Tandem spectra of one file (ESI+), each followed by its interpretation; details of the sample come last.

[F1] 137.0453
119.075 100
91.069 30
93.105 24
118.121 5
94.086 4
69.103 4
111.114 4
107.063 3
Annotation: Ion formula probably C5H5N4O+. Some main peaks are unassigned, so the spectrum may be mixed. RT = 7.8 min

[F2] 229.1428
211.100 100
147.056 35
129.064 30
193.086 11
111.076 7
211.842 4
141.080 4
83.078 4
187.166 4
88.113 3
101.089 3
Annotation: Ion formula C12H21O4+; adduct and structure open. This scan alone may not settle the call. Some main peaks are unassigned, so the spectrum may be mixed. RT = 7.9 min

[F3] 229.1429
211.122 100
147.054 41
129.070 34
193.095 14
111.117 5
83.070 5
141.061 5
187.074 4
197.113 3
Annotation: Ion formula probably C12H21O4+. This scan alone may not settle the call. Some main peaks are unassigned, so the spectrum may be mixed. RT = 7.9 min

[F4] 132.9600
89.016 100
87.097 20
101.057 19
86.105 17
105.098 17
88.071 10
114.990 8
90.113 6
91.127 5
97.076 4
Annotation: Reads as inorganic or metal-containing ion. This scan alone may not settle the call. (p = 0.78). RT = 7.9 min

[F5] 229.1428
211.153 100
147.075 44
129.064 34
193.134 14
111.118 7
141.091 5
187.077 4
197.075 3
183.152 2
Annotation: Ion formula probably C12H21O4+. This scan alone may not settle the call. Some main peaks are unassigned, so the spectrum may be mixed. RT = 7.8 min

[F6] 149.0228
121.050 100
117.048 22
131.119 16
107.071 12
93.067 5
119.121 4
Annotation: Ion formula probably C8H5O3+. This scan alone may not settle the call. Some main peaks are unassigned, so the spectrum may be mixed. RT = 7.9 min

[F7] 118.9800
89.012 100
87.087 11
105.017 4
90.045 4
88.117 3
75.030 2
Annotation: Reads as inorganic or metal-containing ion. This scan alone may not settle the call. (p = 0.78). RT = 7.9 min

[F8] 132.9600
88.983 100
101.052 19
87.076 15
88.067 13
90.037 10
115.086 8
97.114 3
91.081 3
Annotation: Reads as inorganic or metal-containing ion. This scan alone may not settle the call. (p = 0.78). RT = 7.8 min

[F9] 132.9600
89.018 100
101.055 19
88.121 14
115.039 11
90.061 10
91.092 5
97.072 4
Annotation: Reads as inorganic or metal-containing ion. This scan alone may not settle the call. (p = 0.78). RT = 7.8 min

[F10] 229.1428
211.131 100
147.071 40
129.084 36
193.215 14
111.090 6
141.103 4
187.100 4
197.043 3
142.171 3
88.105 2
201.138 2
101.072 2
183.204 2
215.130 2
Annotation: Ion formula probably C12H21O4+. This scan alone may not settle the call. RT = 7.8 min

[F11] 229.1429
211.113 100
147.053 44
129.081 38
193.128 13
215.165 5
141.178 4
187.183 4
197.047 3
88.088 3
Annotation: Ion formula C12H21O4+; adduct and structure open. This scan alone may not settle the call. Some main peaks are unassigned, so the spectrum may be mixed. RT = 7.7 min

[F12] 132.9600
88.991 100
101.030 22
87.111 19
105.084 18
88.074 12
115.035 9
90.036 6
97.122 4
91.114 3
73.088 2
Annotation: Reads as inorganic or metal-containing ion. This scan alone may not settle the call. (p = 0.78). RT = 7.8 min

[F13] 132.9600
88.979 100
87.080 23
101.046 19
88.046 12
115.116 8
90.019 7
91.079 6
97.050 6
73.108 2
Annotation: Reads as inorganic or metal-containing ion. This scan alone may not settle the call. (p = 0.78). RT = 7.8 min

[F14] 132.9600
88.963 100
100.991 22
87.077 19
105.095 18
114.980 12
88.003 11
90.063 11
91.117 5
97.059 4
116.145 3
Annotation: Reads as inorganic or metal-containing ion. This scan alone may not settle the call. (p = 0.78). RT = 7.8 min

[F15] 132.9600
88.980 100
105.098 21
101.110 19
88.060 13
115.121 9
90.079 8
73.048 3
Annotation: Reads as inorganic or metal-containing ion. This scan alone may not settle the call. (p = 0.78). RT = 7.7 min

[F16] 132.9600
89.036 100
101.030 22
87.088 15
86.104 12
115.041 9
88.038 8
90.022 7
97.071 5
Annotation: Reads as inorganic or metal-containing ion. This scan alone may not settle the call. (p = 0.78). RT = 7.9 min

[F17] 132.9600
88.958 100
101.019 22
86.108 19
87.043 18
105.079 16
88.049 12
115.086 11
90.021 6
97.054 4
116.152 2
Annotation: Reads as inorganic or metal-containing ion. This scan alone may not settle the call. (p = 0.78). RT = 7.9 min

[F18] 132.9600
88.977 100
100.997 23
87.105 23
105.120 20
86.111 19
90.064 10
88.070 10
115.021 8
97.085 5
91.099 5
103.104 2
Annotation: Reads as inorganic or metal-containing ion. This scan alone may not settle the call. (p = 0.78). RT = 7.8 min

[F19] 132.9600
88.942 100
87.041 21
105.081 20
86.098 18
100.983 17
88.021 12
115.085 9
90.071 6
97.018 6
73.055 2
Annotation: Reads as inorganic or metal-containing ion. This scan alone may not settle the call. (p = 0.78). RT = 7.9 min

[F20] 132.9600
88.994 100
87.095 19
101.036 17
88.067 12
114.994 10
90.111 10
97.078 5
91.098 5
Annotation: Reads as inorganic or metal-containing ion. This scan alone may not settle the call. (p = 0.78). RT = 7.8 min

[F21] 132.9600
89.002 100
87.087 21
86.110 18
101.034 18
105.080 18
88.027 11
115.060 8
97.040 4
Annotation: Reads as inorganic or metal-containing ion. This scan alone may not settle the call. (p = 0.78). RT = 7.9 min

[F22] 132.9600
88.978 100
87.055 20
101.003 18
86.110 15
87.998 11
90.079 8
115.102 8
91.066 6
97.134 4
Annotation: Reads as inorganic or metal-containing ion. This scan alone may not settle the call. (p = 0.78). RT = 7.9 min

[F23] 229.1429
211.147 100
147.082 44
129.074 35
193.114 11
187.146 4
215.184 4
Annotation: Ion formula probably C12H21O4+. This scan alone may not settle the call. Some main peaks are unassigned, so the spectrum may be mixed. RT = 7.7 min

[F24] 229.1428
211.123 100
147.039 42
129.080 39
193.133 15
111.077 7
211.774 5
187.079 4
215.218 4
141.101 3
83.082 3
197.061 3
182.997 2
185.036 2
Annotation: Ion formula C12H21O4+; adduct and structure open. This scan alone may not settle the call. Some main peaks are unassigned, so the spectrum may be mixed. RT = 7.8 min

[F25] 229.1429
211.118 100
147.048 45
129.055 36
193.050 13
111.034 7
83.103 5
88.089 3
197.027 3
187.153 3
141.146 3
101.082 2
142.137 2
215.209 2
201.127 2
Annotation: Ion formula probably C12H21O4+. This scan alone may not settle the call. Some main peaks are unassigned, so the spectrum may be mixed. RT = 7.8 min

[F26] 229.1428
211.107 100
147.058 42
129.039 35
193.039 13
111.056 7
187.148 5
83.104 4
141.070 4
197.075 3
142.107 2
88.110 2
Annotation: Ion formula probably C12H21O4+. This scan alone may not settle the call. Some main peaks are unassigned, so the spectrum may be mixed. RT = 7.9 min

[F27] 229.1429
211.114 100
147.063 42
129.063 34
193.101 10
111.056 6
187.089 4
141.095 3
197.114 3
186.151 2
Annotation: Ion formula C12H21O4+; adduct and structure open. This scan alone may not settle the call. Some main peaks are unassigned, so the spectrum may be mixed. RT = 7.8 min

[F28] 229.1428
211.131 100 C12H19O3+ loss of H2O
147.028 39
129.075 35
193.134 12
111.087 6
187.160 5
141.085 3
88.088 3
201.176 2
Annotation: Ion formula probably C12H21O4+. This scan alone may not settle the call. (p = 0.85). RT = 7.9 min

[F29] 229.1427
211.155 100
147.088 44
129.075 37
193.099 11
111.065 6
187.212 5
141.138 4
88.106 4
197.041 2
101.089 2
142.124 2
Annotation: Ion formula probably C12H21O4+. This scan alone may not settle the call. Some main peaks are unassigned, so the spectrum may be mixed. RT = 7.9 min

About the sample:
Source: Homo sapiens
Instrument: LTQ Orbitrap Velos (Thermo Scientific)
Preparation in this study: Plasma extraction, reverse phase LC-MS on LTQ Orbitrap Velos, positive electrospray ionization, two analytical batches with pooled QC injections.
Material: maternal plasma
Title: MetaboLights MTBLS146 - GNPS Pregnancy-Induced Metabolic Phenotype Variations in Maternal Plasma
Keywords: Homo sapiens
